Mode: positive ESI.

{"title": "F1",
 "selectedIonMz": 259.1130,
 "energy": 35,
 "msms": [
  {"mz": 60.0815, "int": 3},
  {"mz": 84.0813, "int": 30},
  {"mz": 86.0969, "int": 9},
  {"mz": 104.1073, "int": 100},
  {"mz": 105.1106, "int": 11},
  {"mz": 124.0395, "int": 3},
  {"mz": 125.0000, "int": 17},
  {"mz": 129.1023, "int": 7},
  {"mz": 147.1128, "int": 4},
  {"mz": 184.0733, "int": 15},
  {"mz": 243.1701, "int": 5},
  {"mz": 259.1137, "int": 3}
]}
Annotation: The ion is C8H21NO6P+. Likely class: Glycerophospholipids. What was isolated is the M+1 isotope of that ion. Estimated probability 0.98. tR 476 s.

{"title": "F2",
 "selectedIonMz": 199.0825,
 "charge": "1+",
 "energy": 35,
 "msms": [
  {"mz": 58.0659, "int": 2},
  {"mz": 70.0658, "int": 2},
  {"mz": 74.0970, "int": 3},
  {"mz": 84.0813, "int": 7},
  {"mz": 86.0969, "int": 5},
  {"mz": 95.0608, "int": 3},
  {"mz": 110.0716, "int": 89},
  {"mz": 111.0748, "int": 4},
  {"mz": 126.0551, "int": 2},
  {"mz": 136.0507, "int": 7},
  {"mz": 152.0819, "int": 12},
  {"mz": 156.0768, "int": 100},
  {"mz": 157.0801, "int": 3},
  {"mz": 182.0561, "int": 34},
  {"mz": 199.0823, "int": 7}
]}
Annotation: [M+H]+ of C7H10N4O3, probably 2-(carbamoylamino)-3-(1H-imidazol-5-yl)propanoic acid, NC(=O)NC(Cc1cnc[nH]1)C(=O)O. Likely class: Carboxylic acids and derivatives. Estimated probability 0.74. tR 467 s.
Assigned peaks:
84.0813 = C5H10N+
110.0716 = C5H8N3+ histidine immonium
136.0507 = C6H6N3O+ (loss of CH5NO2)
156.0768 = C6H10N3O2+ (loss of HNCO)
182.0561 = C7H8N3O3+ (loss of NH3)
199.0823 = C7H11N4O3+ (precursor)
Candidates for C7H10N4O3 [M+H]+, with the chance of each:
2-(carbamoylamino)-3-(1H-imidazol-5-yl)propanoic acid, NC(=O)NC(Cc1cnc[nH]1)C(=O)O, p=0.74
something else, p=0.26

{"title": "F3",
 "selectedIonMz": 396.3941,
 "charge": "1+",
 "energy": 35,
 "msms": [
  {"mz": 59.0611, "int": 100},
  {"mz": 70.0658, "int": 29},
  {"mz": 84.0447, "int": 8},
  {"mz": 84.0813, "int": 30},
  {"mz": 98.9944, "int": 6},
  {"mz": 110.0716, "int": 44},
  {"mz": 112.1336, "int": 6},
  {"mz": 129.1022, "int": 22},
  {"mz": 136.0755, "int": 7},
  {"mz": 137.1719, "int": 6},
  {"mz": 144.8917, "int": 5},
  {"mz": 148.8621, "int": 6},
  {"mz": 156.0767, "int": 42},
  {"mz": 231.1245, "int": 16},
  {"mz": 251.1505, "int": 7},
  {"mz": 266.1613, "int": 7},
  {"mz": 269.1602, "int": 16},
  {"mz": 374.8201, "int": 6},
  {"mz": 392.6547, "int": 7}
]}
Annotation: Best ion formula, uncertain: C24H50N3O+. This ion alone may not settle the call. Estimated probability 0.51. tR 474 s.
Assigned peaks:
59.0611 = C2H7N2+
70.0658 = C4H8N+
84.0447 = C4H6NO+
84.0813 = C5H10N+
110.0716 = C5H8N3+
129.1022 = C6H13N2O+
136.0755 = C8H10NO+

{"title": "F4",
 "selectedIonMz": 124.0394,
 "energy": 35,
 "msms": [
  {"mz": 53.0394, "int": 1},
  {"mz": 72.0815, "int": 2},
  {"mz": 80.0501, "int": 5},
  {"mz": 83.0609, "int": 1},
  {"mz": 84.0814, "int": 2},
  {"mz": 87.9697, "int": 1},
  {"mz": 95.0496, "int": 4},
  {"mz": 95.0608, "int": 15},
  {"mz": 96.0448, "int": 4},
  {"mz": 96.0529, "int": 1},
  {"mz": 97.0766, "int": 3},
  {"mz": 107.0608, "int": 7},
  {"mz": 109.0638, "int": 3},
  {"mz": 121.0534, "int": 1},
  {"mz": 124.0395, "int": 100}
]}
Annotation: Best ion formula, uncertain: C6H6NO2+. The call may need more than this one scan. The spectrum may be mixed. tR 475 s.

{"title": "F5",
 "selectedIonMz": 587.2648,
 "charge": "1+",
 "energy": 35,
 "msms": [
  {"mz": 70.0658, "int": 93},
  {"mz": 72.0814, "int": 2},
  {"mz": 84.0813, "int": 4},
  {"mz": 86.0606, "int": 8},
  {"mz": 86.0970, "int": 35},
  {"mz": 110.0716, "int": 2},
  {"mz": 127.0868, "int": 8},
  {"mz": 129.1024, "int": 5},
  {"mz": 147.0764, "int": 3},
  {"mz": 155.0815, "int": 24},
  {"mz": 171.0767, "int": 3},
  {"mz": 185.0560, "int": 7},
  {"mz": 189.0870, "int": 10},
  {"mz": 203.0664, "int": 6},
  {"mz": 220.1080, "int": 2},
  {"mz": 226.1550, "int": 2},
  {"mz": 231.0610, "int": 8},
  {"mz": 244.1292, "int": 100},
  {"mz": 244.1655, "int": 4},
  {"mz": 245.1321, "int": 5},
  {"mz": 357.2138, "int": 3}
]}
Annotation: Best ion formula, uncertain: C24H39N6O11+. Estimated probability 0.65. tR 474 s.
Assigned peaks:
70.0658 = C4H8N+
86.0606 = C4H8NO+
86.0970 = C5H12N+
127.0868 = C6H11N2O+
129.1024 = C6H13N2O+
155.0815 = C7H11N2O2+
185.0560 = C7H9N2O4+
189.0870 = C7H13N2O4+
203.0664 = C7H11N2O5+
231.0610 = C8H11N2O6+
244.1292 = C10H18N3O4+
244.1655 = C11H22N3O3+

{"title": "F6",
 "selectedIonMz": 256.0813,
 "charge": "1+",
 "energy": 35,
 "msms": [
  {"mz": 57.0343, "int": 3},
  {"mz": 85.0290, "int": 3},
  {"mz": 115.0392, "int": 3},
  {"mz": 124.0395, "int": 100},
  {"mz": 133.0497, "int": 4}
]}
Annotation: [M]+ of C11H14NO6, probably ribosylnicotinic acid, O=C([O-])c1ccc[n+](C2OC(CO)C(O)C2O)c1. Likely class: Organooxygen compounds. Estimated probability 0.83. tR 473 s.
Assigned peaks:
124.0395 = C6H6NO2+
Candidates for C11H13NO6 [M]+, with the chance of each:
ribosylnicotinic acid, O=C([O-])c1ccc[n+](C2OC(CO)C(O)C2O)c1, p=0.83
something else, p=0.17

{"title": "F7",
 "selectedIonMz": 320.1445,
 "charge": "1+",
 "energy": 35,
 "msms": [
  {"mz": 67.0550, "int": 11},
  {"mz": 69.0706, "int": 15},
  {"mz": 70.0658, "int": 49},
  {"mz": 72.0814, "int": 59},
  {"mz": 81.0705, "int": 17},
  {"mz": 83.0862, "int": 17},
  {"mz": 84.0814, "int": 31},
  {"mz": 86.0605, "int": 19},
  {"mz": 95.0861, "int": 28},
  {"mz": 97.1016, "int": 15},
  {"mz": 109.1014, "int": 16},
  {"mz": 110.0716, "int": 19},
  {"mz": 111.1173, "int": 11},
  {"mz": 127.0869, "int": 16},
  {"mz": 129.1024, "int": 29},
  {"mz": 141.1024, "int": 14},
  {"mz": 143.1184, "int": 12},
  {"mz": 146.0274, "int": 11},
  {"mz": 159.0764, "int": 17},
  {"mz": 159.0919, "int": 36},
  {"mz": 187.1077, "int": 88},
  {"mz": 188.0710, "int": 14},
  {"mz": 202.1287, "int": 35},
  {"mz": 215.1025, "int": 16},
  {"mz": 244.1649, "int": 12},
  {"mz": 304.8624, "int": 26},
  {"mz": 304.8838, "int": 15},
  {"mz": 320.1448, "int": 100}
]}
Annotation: Formula candidates: C12H22N3O7+ (score 0.70, explains 85%). Top candidate: [M+H]+ of C12H21N3O7. Under C12H22N3O7+: assigned ions: 215.1025 C9H15N2O4+, 188.0710 C11H10NO2+, 187.1077 C8H15N2O3+, 159.0919 C10H11N2+, 159.0764 C6H11N2O3+, 143.1184 C7H15N2O+, 141.1024 C7H13N2O+, 129.1024 C6H13N2O+, 127.0869 C6H11N2O+, 111.1173 C8H15+, 110.0716 C5H8N3+, 109.1014 C8H13+, 97.1016 C7H13+, 95.0861 C7H11+, 86.0605 C4H8NO+, 84.0814 C5H10N+, 83.0862 C6H11+, 81.0705 C6H9+, 72.0814 C4H10N+, 70.0658 C4H8N+, 69.0706 C5H9+, 67.0550 C5H7+. tR 471 s.

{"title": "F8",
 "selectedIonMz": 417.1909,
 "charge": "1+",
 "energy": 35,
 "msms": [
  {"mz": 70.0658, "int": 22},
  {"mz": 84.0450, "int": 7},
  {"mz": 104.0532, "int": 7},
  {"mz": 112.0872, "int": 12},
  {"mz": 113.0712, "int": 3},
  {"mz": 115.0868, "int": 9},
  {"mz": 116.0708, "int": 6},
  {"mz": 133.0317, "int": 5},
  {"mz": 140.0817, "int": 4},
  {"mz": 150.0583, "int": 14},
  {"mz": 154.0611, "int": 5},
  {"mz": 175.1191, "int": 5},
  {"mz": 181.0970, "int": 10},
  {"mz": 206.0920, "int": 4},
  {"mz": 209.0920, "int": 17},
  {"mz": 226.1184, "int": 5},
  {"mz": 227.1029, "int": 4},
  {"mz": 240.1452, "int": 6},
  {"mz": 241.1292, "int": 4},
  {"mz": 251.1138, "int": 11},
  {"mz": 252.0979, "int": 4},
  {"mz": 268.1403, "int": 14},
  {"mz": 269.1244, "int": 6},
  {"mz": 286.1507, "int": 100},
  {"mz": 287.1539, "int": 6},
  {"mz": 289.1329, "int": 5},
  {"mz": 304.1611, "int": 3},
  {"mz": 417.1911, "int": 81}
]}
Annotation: [M+H-H2O]+ of C16H30N6O6S; a weak lead is Glu-Arg-Met, CSCCC(NC(=O)C(CCCN=C(N)N)NC(=O)C(N)CCC(=O)O)C(=O)O or something close to it. Estimated probability 0.51. tR 480 s.
Assigned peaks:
70.0658 = C4H8N+
84.0450 = C4H6NO+
104.0532 = C4H10NS+
112.0872 = C5H10N3+
115.0868 = C5H11N2O+
116.0708 = C5H10NO2+
133.0317 = C5H9O2S+
150.0583 = C5H12NO2S+
154.0611 = C6H8N3O2+
175.1191 = C6H15N4O2+
181.0970 = C9H13N2O2+
209.0920 = C10H13N2O3+
226.1184 = C10H16N3O3+
227.1029 = C10H15N2O4+
240.1452 = C10H18N5O2+
241.1292 = C10H17N4O3+
251.1138 = C11H15N4O3+
268.1403 = C11H18N5O3+
269.1244 = C11H17N4O4+
286.1507 = C11H20N5O4+
289.1329 = C11H21N4O3S+
417.1911 = C16H29N6O5S+ (precursor)
Candidates, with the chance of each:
Glu-Arg-Met, CSCCC(NC(=O)C(CCCN=C(N)N)NC(=O)C(N)CCC(=O)O)C(=O)O as [M+H-H2O]+, p=0.28
CSCCC(NC(=O)C(CCCNC(=N)N)NC(=O)C1CCC(=O)N1)C(=O)O as [M+H]+ (in silico), p=0.04
something else, p=0.68

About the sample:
Organism or sample type: Bacteroides fragilis
Mass spectrometer: Thermo Q-Exactive HF
Preparation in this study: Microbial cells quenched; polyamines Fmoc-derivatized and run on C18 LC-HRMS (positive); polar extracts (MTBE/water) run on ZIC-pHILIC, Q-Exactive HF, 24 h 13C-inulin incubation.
Material: microbial cells
Method: HILIC-HRMS
Strain: ATCC 25285
Time: 24 h
Treatment: 13C-labelled inulin tracer
Study: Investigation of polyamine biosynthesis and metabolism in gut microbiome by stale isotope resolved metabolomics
